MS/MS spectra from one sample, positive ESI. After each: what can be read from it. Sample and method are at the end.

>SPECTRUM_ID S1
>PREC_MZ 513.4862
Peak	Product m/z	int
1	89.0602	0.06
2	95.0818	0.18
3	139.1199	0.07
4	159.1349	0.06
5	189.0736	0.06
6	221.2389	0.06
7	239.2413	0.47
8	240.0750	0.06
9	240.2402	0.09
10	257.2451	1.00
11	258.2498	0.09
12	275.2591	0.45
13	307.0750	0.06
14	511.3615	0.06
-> Tentative composition C32H65O4+. Observed at 6.5 min.
Peak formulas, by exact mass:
- 257.2451 = C16H33O2+
- 275.2591 = C16H35O3+

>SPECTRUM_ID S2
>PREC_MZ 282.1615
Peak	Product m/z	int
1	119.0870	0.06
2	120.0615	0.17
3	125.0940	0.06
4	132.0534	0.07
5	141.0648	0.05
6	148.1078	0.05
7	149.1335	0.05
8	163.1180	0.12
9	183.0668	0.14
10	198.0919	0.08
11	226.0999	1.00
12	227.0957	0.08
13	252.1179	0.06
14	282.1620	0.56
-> Ion C17H20N3O+, likely [M+H]+ of C17H19N3O; structure open. This scan alone may not settle the call. Observed at 6.6 min.
Peak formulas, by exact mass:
- 119.0870 = C9H11+
- 149.1335 = C11H17+
- 198.0919 = C13H12NO+
- 226.0999 = C13H12N3O+
- 282.1620 = precursor

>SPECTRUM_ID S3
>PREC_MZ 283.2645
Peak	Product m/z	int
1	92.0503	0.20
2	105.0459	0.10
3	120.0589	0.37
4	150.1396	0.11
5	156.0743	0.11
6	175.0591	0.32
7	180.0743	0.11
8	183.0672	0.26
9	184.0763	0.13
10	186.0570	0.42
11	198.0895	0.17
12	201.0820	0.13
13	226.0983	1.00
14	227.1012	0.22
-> Tentative composition C18H35O2+. This scan alone may not settle the call. Some main peaks are unassigned, so the spectrum may be mixed. Observed at 6.6 min.

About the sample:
Source: Pseudomonas aeruginosa
Mass spectrometer: microTOF LC
Strain: PA14
Extract: ethyl acetate/methanol
Genotype: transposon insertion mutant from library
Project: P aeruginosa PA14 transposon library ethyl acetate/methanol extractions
